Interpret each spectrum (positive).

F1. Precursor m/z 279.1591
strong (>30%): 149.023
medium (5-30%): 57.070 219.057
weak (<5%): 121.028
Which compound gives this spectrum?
Ion C16H23O4+, likely [M+H]+ of C16H22O4; structure open. Likely class: Benzene and substituted derivatives. Observed at 228 s.
Peak formulas, by exact mass: 57.070 C4H9+ | 121.028 C7H5O2+ (loss of C9H18O2) | 149.023 C8H5O3+ (loss of C8H18O)
Chance of each structure for C16H22O4 [M+H]+: Dibutyl phthalate, CCCCOC(=O)c1ccccc1C(=O)OCCCC (30%) | Diisobutyl phthalate, CC(C)COC(=O)c1ccccc1C(=O)OCC(C)C (6%) | not listed (64%)

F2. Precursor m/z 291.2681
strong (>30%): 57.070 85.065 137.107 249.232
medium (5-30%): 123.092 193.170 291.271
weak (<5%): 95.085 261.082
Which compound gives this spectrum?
Best ion formula, uncertain: C20H35O+. Observed at 221 s.

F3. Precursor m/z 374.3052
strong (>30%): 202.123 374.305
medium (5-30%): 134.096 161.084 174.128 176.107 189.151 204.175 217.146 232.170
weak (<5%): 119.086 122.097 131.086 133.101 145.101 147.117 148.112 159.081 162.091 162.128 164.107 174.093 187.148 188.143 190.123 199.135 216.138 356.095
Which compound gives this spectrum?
Best ion formula, uncertain: C24H40NO2+. Observed at 224 s.
Peak formulas, by exact mass: 119.086 C9H11+ | 122.097 C8H12N+ | 131.086 C10H11+ | 133.101 C10H13+ | 134.096 C9H12N+ | 145.101 C11H13+ | 147.117 C11H15+ | 148.112 C10H14N+ | 159.081 C11H11O+ | 161.084 C10H11NO+• | 162.091 C10H12NO+ | 162.128 C11H16N+ | 164.107 C10H14NO+ | 174.128 C12H16N+ | 176.107 C11H14NO+ (loss of C13H26O) | 187.148 C14H19+ (loss of C10H21NO2) | 188.143 C13H18N+ (loss of C11H22O2) | 189.151 C13H19N+• | 190.123 C12H16NO+ (loss of C12H24O) | 202.123 C13H16NO+ (loss of C11H24O) | 204.175 C14H22N+ (loss of C10H18O2) | 216.138 C14H18NO+ (loss of C10H22O) | 217.146 C14H19NO+• | 232.170 C15H22NO+ (loss of C9H18O) | 374.305 precursor

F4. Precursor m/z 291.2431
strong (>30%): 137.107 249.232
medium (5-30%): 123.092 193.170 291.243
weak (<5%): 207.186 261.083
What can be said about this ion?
Best ion formula, uncertain: C18H31N2O+. Observed at 193 s.
Peak formulas, by exact mass: 123.092 C7H11N2+ (loss of C11H20O) | 137.107 C8H13N2+ (loss of C10H18O) | 193.170 C12H21N2+ (loss of C6H10O) | 207.186 C13H23N2+ (loss of C5H8O) | 249.232 C16H29N2+ (loss of C2H2O) | 291.243 precursor

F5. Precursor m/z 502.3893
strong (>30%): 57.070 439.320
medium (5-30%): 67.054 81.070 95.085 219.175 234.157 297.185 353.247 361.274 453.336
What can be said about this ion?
Best ion formula, uncertain: C31H52NO4+. Observed at 208 s.
Peak formulas, by exact mass: 57.070 C4H9+ | 67.054 C5H7+ | 81.070 C6H9+ | 95.085 C7H11+ | 219.175 C15H23O+ | 361.274 C23H37O3+ (loss of C8H15NO) | 439.320 C29H43O3+ (loss of C2H9NO) | 453.336 C30H45O3+ (loss of CH7NO)

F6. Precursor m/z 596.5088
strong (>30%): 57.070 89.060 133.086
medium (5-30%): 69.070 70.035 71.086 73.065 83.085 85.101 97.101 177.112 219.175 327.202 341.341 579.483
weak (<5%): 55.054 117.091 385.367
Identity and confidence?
Tentatively CCCCCCCCCCCCCCCCCCOCCOCCOCCOCCOCCOCCOCCO or a related isomer (C32H66O8, [M+NH4]+). Observed at 216 s.
Peak formulas, by exact mass: 55.054 C4H7+ | 57.070 C4H9+ | 69.070 C5H9+ | 71.086 C5H11+ | 73.065 C4H9O+ | 83.085 C6H11+ | 85.101 C6H13+ | 97.101 C7H13+ | 117.091 C6H13O2+ | 219.175 C15H23O+ | 327.202 C14H31O8+ | 579.483 C32H67O8+ (loss of NH3)
Chance of each structure for C32H66O8 [M+NH4]+: CCCCCCCCCCCCCCCCCCOCCOCCOCCOCCOCCOCCOCCO (51%) | not listed (49%)

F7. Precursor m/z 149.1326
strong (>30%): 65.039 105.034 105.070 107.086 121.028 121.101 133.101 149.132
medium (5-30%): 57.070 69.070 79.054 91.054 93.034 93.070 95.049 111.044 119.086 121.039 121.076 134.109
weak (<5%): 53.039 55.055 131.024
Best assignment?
Ion formula C11H17+; adduct and structure open. Observed at 194 s.
Peak formulas, by exact mass: 53.039 C4H5+ (loss of C7H12) | 55.055 C4H7+ (loss of C7H10) | 57.070 C4H9+ (loss of C7H8) | 65.039 C5H5+ (loss of C6H12) | 69.070 C5H9+ (loss of C6H8) | 79.054 C6H7+ (loss of C5H10) | 91.054 C7H7+ (loss of C4H10) | 93.070 C7H9+ (loss of C4H8) | 105.070 C8H9+ (loss of C3H8) | 107.086 C8H11+ (loss of C3H6) | 119.086 C9H11+ (loss of C2H6) | 121.101 C9H13+ (loss of C2H4) | 133.101 C10H13+ (loss of CH4) | 134.109 C10H14+• | 149.132 precursor

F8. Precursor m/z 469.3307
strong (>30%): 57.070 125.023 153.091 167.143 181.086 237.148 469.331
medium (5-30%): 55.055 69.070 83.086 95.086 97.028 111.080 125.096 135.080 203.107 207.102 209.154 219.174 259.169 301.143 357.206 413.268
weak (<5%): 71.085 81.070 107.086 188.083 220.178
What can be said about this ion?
Ion C30H45O4+, likely [M+H]+ of C30H44O4; structure open. Observed at 203 s.
Peak formulas, by exact mass: 55.055 C4H7+ | 57.070 C4H9+ | 69.070 C5H9+ | 71.085 C5H11+ | 81.070 C6H9+ | 83.086 C6H11+ | 95.086 C7H11+ | 97.028 C5H5O2+ | 107.086 C8H11+ | 111.080 C7H11O+ | 125.023 C6H5O3+ | 125.096 C8H13O+ | 135.080 C9H11O+ | 153.091 C9H13O2+ | 167.143 C11H19O+ | 181.086 C10H13O3+ | 203.107 C13H15O2+ | 207.102 C12H15O3+ | 209.154 C13H21O2+ | 219.174 C15H23O+ | 237.148 C14H21O3+ | 259.169 C17H23O2+ | 301.143 C18H21O4+ (loss of C12H24) | 357.206 C22H29O4+ (loss of C8H16) | 413.268 C26H37O4+ (loss of C4H8) | 469.331 precursor

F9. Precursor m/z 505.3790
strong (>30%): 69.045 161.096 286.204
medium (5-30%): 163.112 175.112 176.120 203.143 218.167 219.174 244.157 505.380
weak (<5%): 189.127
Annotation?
Ion formula C33H49N2O2+; adduct and structure open. This scan alone may not settle the call. Observed at 195 s.
Peak formulas, by exact mass: 69.045 C3H5N2+ | 161.096 C11H13O+ | 163.112 C11H15O+ | 175.112 C12H15O+ | 189.127 C13H17O+ | 203.143 C14H19O+ | 218.167 C15H22O+• | 219.174 C15H23O+ | 286.204 C18H26N2O+• | 505.380 precursor

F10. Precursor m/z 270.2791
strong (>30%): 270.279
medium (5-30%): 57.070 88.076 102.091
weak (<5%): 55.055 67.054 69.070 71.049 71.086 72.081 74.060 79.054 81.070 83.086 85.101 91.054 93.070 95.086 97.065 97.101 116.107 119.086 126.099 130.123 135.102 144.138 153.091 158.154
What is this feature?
Tentatively Heptadecanamide, CCCCCCCCCCCCCCCCC(N)=O or a related isomer (C17H35NO, [M+H]+). Observed at 202 s.
Peak formulas, by exact mass: 55.055 C4H7+ | 57.070 C4H9+ | 67.054 C5H7+ | 69.070 C5H9+ | 71.049 C4H7O+ (loss of C13H29N) | 71.086 C5H11+ (loss of C12H25NO) | 72.081 C4H10N+ (loss of C13H26O) | 74.060 C3H8NO+ (loss of C14H28) | 79.054 C6H7+ (loss of C11H29NO) | 81.070 C6H9+ (loss of C11H27NO) | 83.086 C6H11+ (loss of C11H25NO) | 85.101 C6H13+ (loss of C11H23NO) | 88.076 C4H10NO+ (loss of C13H26) | 93.070 C7H9+ (loss of C10H27NO) | 95.086 C7H11+ (loss of C10H25NO) | 97.065 C6H9O+ (loss of C11H27N) | 97.101 C7H13+ (loss of C10H23NO) | 102.091 C5H12NO+ (loss of C12H24) | 116.107 C6H14NO+ (loss of C11H22) | 130.123 C7H16NO+ (loss of C10H20) | 144.138 C8H18NO+ (loss of C9H18) | 158.154 C9H20NO+ (loss of C8H16) | 270.279 precursor
Chance of each structure for C17H35NO [M+H]+: Heptadecanamide, CCCCCCCCCCCCCCCCC(N)=O (57%) | not listed (43%)

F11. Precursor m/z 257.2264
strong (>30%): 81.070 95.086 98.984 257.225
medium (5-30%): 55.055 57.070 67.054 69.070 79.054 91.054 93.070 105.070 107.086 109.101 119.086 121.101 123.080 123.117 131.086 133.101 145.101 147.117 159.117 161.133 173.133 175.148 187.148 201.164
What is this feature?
Ion formula C19H29+; adduct and structure open. Observed at 201 s.
Peak formulas, by exact mass: 55.055 C4H7+ | 57.070 C4H9+ | 67.054 C5H7+ (loss of C14H22) | 69.070 C5H9+ (loss of C14H20) | 79.054 C6H7+ (loss of C13H22) | 81.070 C6H9+ (loss of C13H20) | 91.054 C7H7+ (loss of C12H22) | 93.070 C7H9+ (loss of C12H20) | 95.086 C7H11+ (loss of C12H18) | 105.070 C8H9+ (loss of C11H20) | 107.086 C8H11+ (loss of C11H18) | 109.101 C8H13+ (loss of C11H16) | 119.086 C9H11+ (loss of C10H18) | 121.101 C9H13+ (loss of C10H16) | 123.117 C9H15+ (loss of C10H14) | 131.086 C10H11+ (loss of C9H18) | 133.101 C10H13+ (loss of C9H16) | 145.101 C11H13+ (loss of C8H16) | 147.117 C11H15+ (loss of C8H14) | 159.117 C12H15+ (loss of C7H14) | 161.133 C12H17+ (loss of C7H12) | 173.133 C13H17+ (loss of C6H12) | 175.148 C13H19+ (loss of C6H10) | 187.148 C14H19+ (loss of C5H10) | 201.164 C15H21+ (loss of C4H8) | 257.225 precursor

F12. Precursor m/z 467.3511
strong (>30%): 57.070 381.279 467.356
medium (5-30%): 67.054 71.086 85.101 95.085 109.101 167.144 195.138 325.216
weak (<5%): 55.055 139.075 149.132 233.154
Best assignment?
Best ion formula, uncertain: C31H47O3+. Observed at 214 s.
Peak formulas, by exact mass: 55.055 C4H7+ | 57.070 C4H9+ | 67.054 C5H7+ | 71.086 C5H11+ | 85.101 C6H13+ | 95.085 C7H11+ | 109.101 C8H13+ | 139.075 C8H11O2+ | 149.132 C11H17+ | 167.144 C11H19O+ | 195.138 C12H19O2+ | 233.154 C15H21O2+ | 325.216 C22H29O2+ (loss of C9H18O) | 381.279 C26H37O2+ (loss of C5H10O) | 467.356 precursor

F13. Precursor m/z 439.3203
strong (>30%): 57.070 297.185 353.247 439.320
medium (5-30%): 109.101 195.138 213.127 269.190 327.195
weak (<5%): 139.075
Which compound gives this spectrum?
Ion C29H43O3+, likely [M+H]+ of C29H42O3; structure open. Observed at 206 s.
Peak formulas, by exact mass: 57.070 C4H9+ | 109.101 C8H13+ | 139.075 C8H11O2+ | 195.138 C12H19O2+ | 213.127 C15H17O+ | 269.190 C19H25O+ (loss of C10H18O2) | 297.185 C20H25O2+ (loss of C9H18O) | 327.195 C21H27O3+ (loss of C8H16) | 353.247 C24H33O2+ (loss of C5H10O) | 439.320 precursor

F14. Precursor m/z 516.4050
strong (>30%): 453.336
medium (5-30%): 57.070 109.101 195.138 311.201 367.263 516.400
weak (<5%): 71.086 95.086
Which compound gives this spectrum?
Ion C32H54NO4+, likely [M+NH4]+ of C32H50O4; structure open. Observed at 210 s.
Peak formulas, by exact mass: 57.070 C4H9+ | 71.086 C5H11+ | 95.086 C7H11+ | 109.101 C8H13+ | 195.138 C12H19O2+ | 453.336 C30H45O3+ (loss of C2H9NO) | 516.400 precursor

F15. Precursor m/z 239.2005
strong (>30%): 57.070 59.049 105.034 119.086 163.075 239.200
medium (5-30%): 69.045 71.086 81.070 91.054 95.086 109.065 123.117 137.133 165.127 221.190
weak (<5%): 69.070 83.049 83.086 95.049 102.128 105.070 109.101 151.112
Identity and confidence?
Ion C15H27O2+, likely [M+H]+ of C15H26O2; structure open. Observed at 189 s.
Peak formulas, by exact mass: 57.070 C4H9+ (loss of C11H18O2) | 59.049 C3H7O+ (loss of C12H20O) | 69.070 C5H9+ (loss of C10H18O2) | 71.086 C5H11+ (loss of C10H16O2) | 81.070 C6H9+ (loss of C9H18O2) | 83.049 C5H7O+ (loss of C10H20O) | 83.086 C6H11+ (loss of C9H16O2) | 91.054 C7H7+ (loss of C8H20O2) | 95.049 C6H7O+ (loss of C9H20O) | 95.086 C7H11+ (loss of C8H16O2) | 105.070 C8H9+ (loss of C7H18O2) | 109.065 C7H9O+ (loss of C8H18O) | 109.101 C8H13+ (loss of C7H14O2) | 119.086 C9H11+ (loss of C6H16O2) | 123.117 C9H15+ (loss of C6H12O2) | 137.133 C10H17+ (loss of C5H10O2) | 151.112 C10H15O+ (loss of C5H12O) | 165.127 C11H17O+ (loss of C4H10O) | 221.190 C15H25O+ (loss of H2O) | 239.200 precursor

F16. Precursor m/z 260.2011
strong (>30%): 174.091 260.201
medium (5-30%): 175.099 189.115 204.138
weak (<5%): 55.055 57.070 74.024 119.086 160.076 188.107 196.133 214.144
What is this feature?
Neutral losses: C4H8 to 204.138. Tentative formulas, best first: C17H26NO+ (82% of fragment height). Under C17H26NO+: peaks explained: 204.138 C13H18NO+, 188.107 C12H14NO+, 174.091 C11H12NO+, 160.076 C10H10NO+, 119.086 C9H11+, 57.070 C4H9+, 55.055 C4H7+. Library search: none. Observed at 200 s.

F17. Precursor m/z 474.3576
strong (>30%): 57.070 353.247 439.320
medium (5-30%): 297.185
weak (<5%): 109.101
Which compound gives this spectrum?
Ion C29H48NO4+, likely [M+NH4]+ of C29H44O4; structure open. Observed at 206 s.
Peak formulas, by exact mass: 57.070 C4H9+ | 109.101 C8H13+ | 439.320 C29H43O3+ (loss of H2O + NH3)

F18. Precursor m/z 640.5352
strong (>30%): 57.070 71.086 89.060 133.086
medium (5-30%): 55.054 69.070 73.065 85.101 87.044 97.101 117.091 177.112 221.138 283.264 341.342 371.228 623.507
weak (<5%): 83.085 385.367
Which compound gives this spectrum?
Tentatively CCCCCCCCCCCCCCCCCCOCCOCCOCCOCCOCCOCCOCCOCCO or a related isomer (C34H70O9, [M+NH4]+). Likely class: Organooxygen compounds. Observed at 217 s.
Peak formulas, by exact mass: 55.054 C4H7+ | 57.070 C4H9+ | 69.070 C5H9+ | 71.086 C5H11+ | 73.065 C4H9O+ | 83.085 C6H11+ | 85.101 C6H13+ | 87.044 C4H7O2+ | 97.101 C7H13+ | 117.091 C6H13O2+ | 283.264 C18H35O2+ | 341.342 C22H45O2+ | 371.228 C16H35O9+
Chance of each structure for C34H70O9 [M+NH4]+: CCCCCCCCCCCCCCCCCCOCCOCCOCCOCCOCCOCCOCCOCCO (61%) | not listed (39%)

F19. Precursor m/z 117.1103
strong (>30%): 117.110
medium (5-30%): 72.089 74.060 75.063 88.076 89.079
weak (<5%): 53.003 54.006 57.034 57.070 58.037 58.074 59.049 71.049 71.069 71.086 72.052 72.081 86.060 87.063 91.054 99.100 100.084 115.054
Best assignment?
Neutral losses: NH3 to 100.084, C2H4 to 89.079, C3H6 to 75.063, CH3NO to 72.089. No formula scored well. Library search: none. Observed at 191 s.

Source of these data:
Mass spectrometer: Q Exactive
Study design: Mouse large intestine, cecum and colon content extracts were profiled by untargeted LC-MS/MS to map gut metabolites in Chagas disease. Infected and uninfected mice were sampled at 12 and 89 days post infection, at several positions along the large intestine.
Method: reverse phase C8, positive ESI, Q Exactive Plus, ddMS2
Run type: blank
Project: Mice GIMap Large-Intestine Positive
MassIVE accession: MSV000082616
